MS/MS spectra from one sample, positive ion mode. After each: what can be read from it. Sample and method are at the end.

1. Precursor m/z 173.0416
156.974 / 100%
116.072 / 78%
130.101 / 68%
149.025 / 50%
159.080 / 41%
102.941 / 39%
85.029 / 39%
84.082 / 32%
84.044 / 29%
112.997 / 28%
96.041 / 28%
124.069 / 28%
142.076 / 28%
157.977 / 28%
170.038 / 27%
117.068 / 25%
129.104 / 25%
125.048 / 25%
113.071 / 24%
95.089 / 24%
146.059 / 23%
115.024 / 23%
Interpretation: No confident match or formula. RT = 0.3 min

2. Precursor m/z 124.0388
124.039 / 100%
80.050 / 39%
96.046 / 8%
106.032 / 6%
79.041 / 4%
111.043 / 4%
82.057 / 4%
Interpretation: [M+H]+ of C6H5NO2, probably nicotinic acid, O=C(O)c1cccnc1. Confidence 0.85. RT = 0.3 min.
Peak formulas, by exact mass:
79.041 C5H5N+•
80.050 C5H6N+ (CO2 lost)
124.039 precursor
Ranked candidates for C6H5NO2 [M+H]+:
nicotinic acid, O=C(O)c1cccnc1: 0.85
something else: 0.15

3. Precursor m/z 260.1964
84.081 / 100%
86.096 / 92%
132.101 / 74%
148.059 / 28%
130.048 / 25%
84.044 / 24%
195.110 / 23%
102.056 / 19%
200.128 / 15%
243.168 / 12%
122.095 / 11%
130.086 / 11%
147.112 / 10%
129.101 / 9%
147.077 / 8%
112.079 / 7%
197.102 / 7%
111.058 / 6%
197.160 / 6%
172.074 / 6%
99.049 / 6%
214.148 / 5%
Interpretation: [M+H]+ of C12H25N3O3; a weak lead is Lysyl-Isoleucine, CCC(C)C(NC(=O)C(N)CCCCN)C(=O)O or something close to it. Class: Carboxylic acids and derivatives. Confidence 0.59. RT = 0.4 min.
Peak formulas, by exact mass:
84.044 C4H6NO+
84.081 C5H10N+
86.096 C5H12N+
122.095 C8H12N+
129.101 C6H13N2O+
130.086 C6H12NO2+
132.101 C6H14NO2+
147.077 C5H11N2O3+
147.112 C6H15N2O2+
200.128 C10H18NO3+ (C2H8N2 lost)

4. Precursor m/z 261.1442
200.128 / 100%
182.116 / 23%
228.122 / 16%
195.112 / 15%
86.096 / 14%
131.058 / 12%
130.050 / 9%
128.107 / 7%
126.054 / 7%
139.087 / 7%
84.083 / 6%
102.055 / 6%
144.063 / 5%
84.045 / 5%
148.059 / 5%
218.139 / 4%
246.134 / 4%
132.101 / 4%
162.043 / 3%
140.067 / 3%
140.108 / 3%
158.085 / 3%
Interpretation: Ion formula probably C11H21N2O5+. Confidence 0.86. RT = 0.4 min.
Peak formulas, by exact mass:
84.045 C4H6NO+
86.096 C5H12N+
102.055 C4H8NO2+
126.054 C6H8NO2+
128.107 C7H14NO+
130.050 C5H8NO3+
182.116 C10H16NO2+ (CH5NO3 lost)
195.112 C10H15N2O2+ (CH6O3 lost)
200.128 C10H18NO3+ (CH3NO2 lost)
218.139 C10H20NO4+ (HNCO lost)

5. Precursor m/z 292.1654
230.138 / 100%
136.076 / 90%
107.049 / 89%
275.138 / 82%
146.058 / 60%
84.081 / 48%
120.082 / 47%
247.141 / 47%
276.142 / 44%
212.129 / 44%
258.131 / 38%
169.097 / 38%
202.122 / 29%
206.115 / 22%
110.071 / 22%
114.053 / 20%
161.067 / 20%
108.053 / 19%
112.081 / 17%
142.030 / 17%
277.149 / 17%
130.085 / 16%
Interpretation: Ion formula probably C15H22N3O3+. RT = 0.4 min

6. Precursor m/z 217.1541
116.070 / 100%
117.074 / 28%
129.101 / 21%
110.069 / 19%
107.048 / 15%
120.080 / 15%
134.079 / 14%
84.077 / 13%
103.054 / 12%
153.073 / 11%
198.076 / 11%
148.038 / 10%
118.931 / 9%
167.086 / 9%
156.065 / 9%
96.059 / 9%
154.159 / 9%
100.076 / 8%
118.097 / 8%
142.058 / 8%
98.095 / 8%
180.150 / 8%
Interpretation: Ion formula probably C10H21N2O3+. Confidence 0.52. RT = 0.4 min.
Peak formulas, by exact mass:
98.095 C6H12N+
100.076 C5H10NO+
103.054 C8H7+
107.048 C7H7O+
116.070 C5H10NO2+
120.080 C8H10N+ (C2H11NO3 lost)
129.101 C6H13N2O+ (C4H8O2 lost)

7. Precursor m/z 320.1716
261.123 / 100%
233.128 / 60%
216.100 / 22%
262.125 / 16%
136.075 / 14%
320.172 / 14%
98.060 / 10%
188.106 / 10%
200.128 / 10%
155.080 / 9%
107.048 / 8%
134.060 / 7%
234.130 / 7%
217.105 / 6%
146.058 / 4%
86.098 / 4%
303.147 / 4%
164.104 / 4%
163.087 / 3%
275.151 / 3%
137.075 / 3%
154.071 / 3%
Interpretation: [M+H]+ of C15H21N5O3; a weak lead is N=C(N)NCCCC1NC(=O)C(Cc2ccc(O)cc2)NC1=O or something close to it. Confidence 0.65. RT = 0.4 min.
Peak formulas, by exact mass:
98.060 C5H8NO+
107.048 C7H7O+
134.060 C8H8NO+
136.075 C8H10NO+
155.080 C7H11N2O2+
188.106 C12H14NO+
200.128 C10H18NO3+
216.100 C13H14NO2+
233.128 C13H17N2O2+ (C2H5N3O lost)
261.123 C14H17N2O3+ (CH5N3 lost)
320.172 precursor
Ranked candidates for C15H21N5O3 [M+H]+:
N=C(N)NCCCC1NC(=O)C(Cc2ccc(O)cc2)NC1=O: 0.65
something else: 0.35

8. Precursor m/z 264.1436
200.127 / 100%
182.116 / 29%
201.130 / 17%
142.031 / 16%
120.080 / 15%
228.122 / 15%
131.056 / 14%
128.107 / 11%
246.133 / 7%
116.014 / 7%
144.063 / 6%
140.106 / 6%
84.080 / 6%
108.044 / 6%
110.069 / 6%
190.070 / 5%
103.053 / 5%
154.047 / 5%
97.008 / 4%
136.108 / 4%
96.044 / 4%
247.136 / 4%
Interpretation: Ion formula probably C11H22NO6+. Confidence 0.88. RT = 0.4 min.
Peak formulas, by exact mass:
84.080 C5H10N+
103.053 C8H7+
108.044 C6H6NO+
120.080 C8H10N+
128.107 C7H14NO+
140.106 C8H14NO+
190.070 C7H12NO5+ (C4H10O lost)
200.127 C10H18NO3+ (CH2O2 + H2O lost)
228.122 C11H18NO4+ (2 H2O lost)
246.133 C11H20NO5+ (H2O lost)

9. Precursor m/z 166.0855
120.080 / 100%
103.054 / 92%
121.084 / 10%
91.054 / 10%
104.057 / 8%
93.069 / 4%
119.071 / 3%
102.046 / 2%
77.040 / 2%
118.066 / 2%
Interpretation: Tentatively Phenylalanine, NC(Cc1ccccc1)C(=O)O (C9H11NO2, [M+H]+). Confidence 0.67. RT = 0.4 min.
Peak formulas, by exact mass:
91.054 C7H7+ (C2H5NO2 lost)
93.069 C7H9+ (C2H3NO2 lost)
103.054 C8H7+ (CH5NO2 lost)
120.080 C8H10N+ (CH2O2 lost)
Ranked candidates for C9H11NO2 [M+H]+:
Phenylalanine, NC(Cc1ccccc1)C(=O)O: 0.67
something else: 0.33

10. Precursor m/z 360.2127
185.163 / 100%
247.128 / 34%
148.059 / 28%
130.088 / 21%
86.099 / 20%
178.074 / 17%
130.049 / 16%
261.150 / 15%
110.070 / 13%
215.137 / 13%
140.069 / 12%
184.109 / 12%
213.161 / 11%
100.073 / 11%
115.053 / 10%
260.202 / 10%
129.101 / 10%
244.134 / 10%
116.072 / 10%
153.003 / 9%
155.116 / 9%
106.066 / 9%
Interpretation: Likely formula C16H29N3O6 ([M+H]+, ion C16H30N3O6+). Confidence 0.77. RT = 0.6 min.
Peak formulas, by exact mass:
110.070 C5H8N3+
129.101 C6H13N2O+
130.049 C5H8NO3+
140.069 C7H10NO2+
155.116 C8H15N2O+
178.074 C9H10N2O2+•
185.163 C10H21N2O+
215.137 C10H19N2O3+
247.128 C10H19N2O5+

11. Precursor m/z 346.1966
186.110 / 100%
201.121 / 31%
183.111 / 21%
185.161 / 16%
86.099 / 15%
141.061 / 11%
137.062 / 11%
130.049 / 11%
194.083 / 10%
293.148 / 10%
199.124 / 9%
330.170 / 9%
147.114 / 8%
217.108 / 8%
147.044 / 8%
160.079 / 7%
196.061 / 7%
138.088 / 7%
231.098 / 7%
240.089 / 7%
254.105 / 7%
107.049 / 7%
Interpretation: Fragments with one fitting formula: 130.049 C5H8NO3+, 107.049 C7H7O+. RT = 0.6 min

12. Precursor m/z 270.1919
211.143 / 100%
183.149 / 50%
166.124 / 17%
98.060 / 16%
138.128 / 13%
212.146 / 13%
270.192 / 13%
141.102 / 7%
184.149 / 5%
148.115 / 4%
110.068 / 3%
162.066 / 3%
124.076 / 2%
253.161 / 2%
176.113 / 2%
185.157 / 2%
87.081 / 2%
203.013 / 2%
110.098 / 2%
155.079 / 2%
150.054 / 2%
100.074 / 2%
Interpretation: [M+H]+ of C12H23N5O2; a weak lead is cyclo(L-Leu-Arg), CC(C)CC1NC(=O)C(CCCNC(=N)N)NC1=O or something close to it. Class: Carboxylic acids and derivatives. Confidence 0.60. RT = 0.7 min.
Peak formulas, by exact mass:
98.060 C5H8NO+
138.128 C9H16N+
141.102 C7H13N2O+
183.149 C10H19N2O+ (C2H5N3O lost)
211.143 C11H19N2O2+ (CH5N3 lost)
270.192 precursor
Ranked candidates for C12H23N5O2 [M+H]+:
cyclo(L-Leu-Arg), CC(C)CC1NC(=O)C(CCCNC(=N)N)NC1=O: 0.60
CCC(C)C1NC(=O)C(CCCNC(=N)N)NC1=O (in silico): 0.05
something else: 0.35

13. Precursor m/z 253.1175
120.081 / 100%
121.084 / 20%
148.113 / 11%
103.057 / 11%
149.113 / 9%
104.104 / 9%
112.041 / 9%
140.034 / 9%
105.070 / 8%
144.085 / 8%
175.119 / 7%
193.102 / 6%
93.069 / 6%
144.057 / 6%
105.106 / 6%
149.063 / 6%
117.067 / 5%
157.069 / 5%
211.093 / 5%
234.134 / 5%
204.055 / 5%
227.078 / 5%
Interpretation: Ion formula probably C12H17N2O4+. Class: Carboxylic acids and derivatives. Confidence 0.56. RT = 0.7 min.
Peak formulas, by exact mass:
93.069 C7H9+
105.070 C8H9+
120.081 C8H10N+
140.034 C6H6NO3+

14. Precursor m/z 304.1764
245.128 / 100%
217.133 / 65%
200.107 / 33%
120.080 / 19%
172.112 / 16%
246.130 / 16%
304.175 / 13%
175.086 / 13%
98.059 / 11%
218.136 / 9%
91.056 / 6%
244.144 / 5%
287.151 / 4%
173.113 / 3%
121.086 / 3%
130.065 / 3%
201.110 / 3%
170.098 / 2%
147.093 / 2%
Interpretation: [M+H]+ of C15H21N5O2; probably N=C(N)NCCCC1NC(=O)C(Cc2ccccc2)NC1=O or a near isomer. Confidence 0.79. RT = 0.7 min.
Peak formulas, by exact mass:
98.059 C5H8NO+
120.080 C8H10N+
172.112 C12H14N+
175.086 C10H11N2O+
200.107 C13H14NO+
217.133 C13H17N2O+ (C2H5N3O lost)
244.144 C14H18N3O+ (CH4N2O lost)
245.128 C14H17N2O2+ (CH5N3 lost)
304.175 precursor
Ranked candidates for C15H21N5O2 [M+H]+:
N=C(N)NCCCC1NC(=O)C(Cc2ccccc2)NC1=O: 0.79
something else: 0.21

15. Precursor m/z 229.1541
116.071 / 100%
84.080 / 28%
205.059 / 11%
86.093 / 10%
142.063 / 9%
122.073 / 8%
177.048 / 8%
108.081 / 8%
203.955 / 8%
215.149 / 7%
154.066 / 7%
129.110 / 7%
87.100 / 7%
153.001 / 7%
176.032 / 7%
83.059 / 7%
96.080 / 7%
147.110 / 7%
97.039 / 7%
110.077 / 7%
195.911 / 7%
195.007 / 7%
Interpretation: Likely formula C11H20N2O3 ([M+H]+, ion C11H21N2O3+). Class: Carboxylic acids and derivatives. Confidence 0.87. RT = 0.7 min.
Peak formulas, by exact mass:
83.059 C4H7N2+
84.080 C5H10N+
96.080 C6H10N+
97.039 C4H5N2O+
108.081 C7H10N+
116.071 C5H10NO2+

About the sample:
Species: Mus musculus
Mass spectrometer: impact
Extract: methanol-water (1:1)
Health: healthy
Material: caecum tissue
Method: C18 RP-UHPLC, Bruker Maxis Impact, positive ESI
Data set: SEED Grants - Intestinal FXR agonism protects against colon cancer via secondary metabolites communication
